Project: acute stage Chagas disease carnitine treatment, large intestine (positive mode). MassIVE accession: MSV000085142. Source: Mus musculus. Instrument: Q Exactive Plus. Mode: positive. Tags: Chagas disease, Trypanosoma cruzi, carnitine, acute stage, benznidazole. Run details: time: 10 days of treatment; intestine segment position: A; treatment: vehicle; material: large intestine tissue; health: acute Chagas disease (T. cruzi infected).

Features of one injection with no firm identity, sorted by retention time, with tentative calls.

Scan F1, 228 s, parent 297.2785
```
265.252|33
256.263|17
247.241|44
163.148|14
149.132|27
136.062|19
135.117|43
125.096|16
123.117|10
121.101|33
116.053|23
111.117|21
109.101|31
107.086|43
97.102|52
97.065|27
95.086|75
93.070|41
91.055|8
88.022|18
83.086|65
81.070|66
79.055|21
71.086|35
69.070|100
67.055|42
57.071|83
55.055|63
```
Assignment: A weak lead: FA 18:1 methyl ester, C19H36O2, [M+H]+.
Peak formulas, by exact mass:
- 265.252: C18H33O+ loss of CH4O
- 247.241: C18H31+ loss of CH6O2
- 163.148: C12H19+
- 149.132: C11H17+
- 135.117: C10H15+
- 125.096: C8H13O+
- 123.117: C9H15+
- 121.101: C9H13+
- 111.117: C8H15+
- 109.101: C8H13+
- 107.086: C8H11+
- 97.102: C7H13+
- 97.065: C6H9O+
- 95.086: C7H11+
- 93.070: C7H9+
- 91.055: C7H7+
- 83.086: C6H11+
- 81.070: C6H9+
- 79.055: C6H7+
- 71.086: C5H11+
- 69.070: C5H9+
- 67.055: C5H7+
- 57.071: C4H9+
- 55.055: C4H7+

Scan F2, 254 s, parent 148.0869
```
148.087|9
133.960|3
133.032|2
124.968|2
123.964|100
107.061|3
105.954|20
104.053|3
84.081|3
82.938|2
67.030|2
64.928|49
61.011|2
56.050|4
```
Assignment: Tentative composition C8H10N3+. Much of the strong signal is not assigned to this ion.

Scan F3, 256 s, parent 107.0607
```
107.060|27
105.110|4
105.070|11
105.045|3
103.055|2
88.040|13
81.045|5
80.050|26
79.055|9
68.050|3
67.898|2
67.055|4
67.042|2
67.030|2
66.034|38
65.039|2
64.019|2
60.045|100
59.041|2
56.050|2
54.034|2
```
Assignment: Tentative composition C6H7N2+. May be an in-source fragment. Much of the strong signal is not assigned to this ion.

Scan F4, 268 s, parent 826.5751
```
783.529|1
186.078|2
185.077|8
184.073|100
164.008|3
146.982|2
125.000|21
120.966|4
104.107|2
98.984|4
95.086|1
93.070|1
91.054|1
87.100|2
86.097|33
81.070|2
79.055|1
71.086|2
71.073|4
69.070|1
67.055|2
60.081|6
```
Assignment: Tentative composition C47H82NNaO7P+. Class: Glycerophospholipids.
Peak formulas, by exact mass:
- 86.097: C5H12N+
- 60.081: C3H10N+

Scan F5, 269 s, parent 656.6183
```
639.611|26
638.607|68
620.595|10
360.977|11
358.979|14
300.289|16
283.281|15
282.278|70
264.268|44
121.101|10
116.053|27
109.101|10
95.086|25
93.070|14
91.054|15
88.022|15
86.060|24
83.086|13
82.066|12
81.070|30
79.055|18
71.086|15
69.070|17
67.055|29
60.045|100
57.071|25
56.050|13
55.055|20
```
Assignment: A weak lead: Cer 40:0;O4, C40H81NO5, [M+H]+.
Peak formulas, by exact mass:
- 638.607: C40H80NO4+ loss of H2O
- 300.289: C18H38NO2+
- 282.278: C18H36NO+
- 264.268: C18H34N+
- 121.101: C9H13+
- 109.101: C8H13+
- 95.086: C7H11+
- 93.070: C7H9+
- 91.054: C7H7+
- 86.060: C4H8NO+
- 83.086: C6H11+
- 82.066: C5H8N+
- 81.070: C6H9+
- 79.055: C6H7+
- 71.086: C5H11+
- 69.070: C5H9+
- 67.055: C5H7+
- 60.045: C2H6NO+
- 57.071: C4H9+
- 56.050: C3H6N+
- 55.055: C4H7+

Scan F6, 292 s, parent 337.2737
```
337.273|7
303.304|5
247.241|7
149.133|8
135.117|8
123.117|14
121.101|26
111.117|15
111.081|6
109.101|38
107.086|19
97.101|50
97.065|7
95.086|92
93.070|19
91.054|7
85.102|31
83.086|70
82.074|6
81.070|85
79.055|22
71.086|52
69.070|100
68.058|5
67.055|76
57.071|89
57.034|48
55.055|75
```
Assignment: A weak lead: MG 18:2, C21H38O4, [M+H-H2O]+.
Peak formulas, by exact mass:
- 337.273: C21H37O3+ (precursor)
- 149.133: C11H17+
- 135.117: C10H15+
- 123.117: C9H15+
- 121.101: C9H13+
- 111.117: C8H15+
- 111.081: C7H11O+
- 109.101: C8H13+
- 107.086: C8H11+
- 97.101: C7H13+
- 97.065: C6H9O+
- 95.086: C7H11+
- 93.070: C7H9+
- 91.054: C7H7+
- 85.102: C6H13+
- 83.086: C6H11+
- 81.070: C6H9+
- 79.055: C6H7+
- 71.086: C5H11+
- 69.070: C5H9+
- 67.055: C5H7+
- 57.071: C4H9+
- 57.034: C3H5O+
- 55.055: C4H7+

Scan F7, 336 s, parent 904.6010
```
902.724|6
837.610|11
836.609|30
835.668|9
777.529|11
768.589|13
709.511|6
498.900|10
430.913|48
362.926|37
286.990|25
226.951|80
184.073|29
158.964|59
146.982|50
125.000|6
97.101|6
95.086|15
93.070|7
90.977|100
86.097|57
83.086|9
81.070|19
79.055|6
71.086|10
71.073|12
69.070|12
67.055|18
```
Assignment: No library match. No confident formula. By mass alone: 97.101 C7H13+, 95.086 C7H11+, 93.070 C7H9+, 86.097 C5H12N+, 83.086 C6H11+, 81.070 C6H9+, 79.055 C6H7+, 71.086 C5H11+, 69.070 C5H9+, 67.055 C5H7+.

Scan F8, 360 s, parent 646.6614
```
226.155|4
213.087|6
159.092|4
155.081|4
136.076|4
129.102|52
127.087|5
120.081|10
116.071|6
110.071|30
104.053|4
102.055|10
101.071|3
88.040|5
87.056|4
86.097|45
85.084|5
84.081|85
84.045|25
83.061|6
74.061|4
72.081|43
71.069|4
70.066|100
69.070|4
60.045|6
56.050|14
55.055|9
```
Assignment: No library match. No confident formula. By mass alone: 120.081 C8H10N+, 116.071 C5H10NO2+, 110.071 C5H8N3+, 102.055 C4H8NO2+, 86.097 C5H12N+, 84.081 C5H10N+, 84.045 C4H6NO+, 83.061 C4H7N2+, 72.081 C4H10N+, 70.066 C4H8N+, 60.045 C2H6NO+, 56.050 C3H6N+, 55.055 C4H7+. Commonly read as 110.071 (histidine immonium), 86.097 (leucine or isoleucine immonium), 84.081 (lysine or pipecolate immonium), though other structures fit.
